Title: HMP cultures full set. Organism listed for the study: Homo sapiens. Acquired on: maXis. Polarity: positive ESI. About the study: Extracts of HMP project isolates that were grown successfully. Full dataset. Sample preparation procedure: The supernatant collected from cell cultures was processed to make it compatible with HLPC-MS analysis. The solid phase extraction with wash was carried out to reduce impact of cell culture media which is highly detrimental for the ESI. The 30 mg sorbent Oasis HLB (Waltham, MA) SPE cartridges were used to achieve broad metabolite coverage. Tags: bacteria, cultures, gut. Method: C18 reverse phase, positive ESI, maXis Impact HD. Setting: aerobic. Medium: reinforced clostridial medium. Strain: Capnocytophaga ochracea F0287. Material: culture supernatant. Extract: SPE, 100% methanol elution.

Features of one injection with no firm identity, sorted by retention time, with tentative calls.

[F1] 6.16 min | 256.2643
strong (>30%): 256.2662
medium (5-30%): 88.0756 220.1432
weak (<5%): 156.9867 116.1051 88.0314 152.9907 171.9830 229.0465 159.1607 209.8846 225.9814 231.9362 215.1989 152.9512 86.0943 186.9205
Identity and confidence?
Fragments with one fitting formula: 88.0756 C4H10NO+.

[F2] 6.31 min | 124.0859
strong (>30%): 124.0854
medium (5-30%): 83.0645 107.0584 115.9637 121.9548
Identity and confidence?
Ion formula C6H10N3+; adduct and structure open. This scan alone may not settle the call.

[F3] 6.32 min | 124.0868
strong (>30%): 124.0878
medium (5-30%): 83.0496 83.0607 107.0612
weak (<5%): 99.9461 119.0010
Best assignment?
Ion formula C6H10N3+; adduct and structure open.

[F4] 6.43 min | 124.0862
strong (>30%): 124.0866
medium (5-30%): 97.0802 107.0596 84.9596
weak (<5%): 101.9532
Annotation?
Tentative composition C6H10N3+.

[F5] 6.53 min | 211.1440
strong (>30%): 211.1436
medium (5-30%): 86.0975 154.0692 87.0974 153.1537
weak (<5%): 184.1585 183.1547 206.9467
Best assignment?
Likely formula C11H18N2O2 ([M+H]+, ion C11H19N2O2+).

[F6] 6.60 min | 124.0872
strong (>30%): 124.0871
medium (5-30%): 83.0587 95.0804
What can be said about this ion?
Tentative composition C6H10N3+. This scan alone may not settle the call.

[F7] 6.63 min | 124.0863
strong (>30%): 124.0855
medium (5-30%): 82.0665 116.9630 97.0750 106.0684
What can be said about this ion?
Tentative composition C6H10N3+. This scan alone may not settle the call.

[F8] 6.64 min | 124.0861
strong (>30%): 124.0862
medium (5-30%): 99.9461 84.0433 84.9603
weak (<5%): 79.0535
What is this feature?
Tentative composition C6H10N3+. This scan alone may not settle the call.

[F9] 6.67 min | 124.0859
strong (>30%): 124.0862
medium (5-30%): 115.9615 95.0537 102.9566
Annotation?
Tentative composition C6H10N3+. This scan alone may not settle the call.

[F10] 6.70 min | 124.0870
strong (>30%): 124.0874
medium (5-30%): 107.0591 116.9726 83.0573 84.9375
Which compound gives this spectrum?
Ion formula C6H10N3+; adduct and structure open.

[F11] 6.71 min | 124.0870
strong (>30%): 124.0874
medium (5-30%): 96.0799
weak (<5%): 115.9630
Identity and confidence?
Ion formula C6H10N3+; adduct and structure open. This scan alone may not settle the call.

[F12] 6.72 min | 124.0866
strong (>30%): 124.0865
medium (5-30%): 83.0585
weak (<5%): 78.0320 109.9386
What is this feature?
Tentative composition C6H10N3+. This scan alone may not settle the call.

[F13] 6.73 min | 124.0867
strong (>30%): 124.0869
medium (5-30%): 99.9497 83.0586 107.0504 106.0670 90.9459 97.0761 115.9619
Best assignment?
Ion formula C6H10N3+; adduct and structure open. This scan alone may not settle the call.

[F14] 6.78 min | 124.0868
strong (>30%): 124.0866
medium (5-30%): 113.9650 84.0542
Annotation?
Likely formula C6H9N3 ([M+H]+, ion C6H10N3+).

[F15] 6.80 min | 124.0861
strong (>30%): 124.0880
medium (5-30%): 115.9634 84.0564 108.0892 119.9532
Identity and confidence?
Ion formula C6H10N3+; adduct and structure open. This scan alone may not settle the call.

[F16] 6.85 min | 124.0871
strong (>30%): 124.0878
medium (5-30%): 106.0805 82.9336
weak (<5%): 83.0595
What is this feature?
Tentative composition C6H10N3+.

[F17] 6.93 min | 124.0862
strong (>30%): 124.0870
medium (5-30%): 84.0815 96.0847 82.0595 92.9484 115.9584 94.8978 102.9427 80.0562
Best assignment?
Ion formula C6H10N3+; adduct and structure open. This scan alone may not settle the call.

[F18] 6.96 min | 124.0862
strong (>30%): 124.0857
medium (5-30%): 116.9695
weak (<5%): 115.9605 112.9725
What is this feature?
Tentative composition C6H10N3+.

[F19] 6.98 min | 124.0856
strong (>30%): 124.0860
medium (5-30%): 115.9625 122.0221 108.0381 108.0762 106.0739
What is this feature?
Reads as inorganic or metal-containing ion. This scan alone may not settle the call.
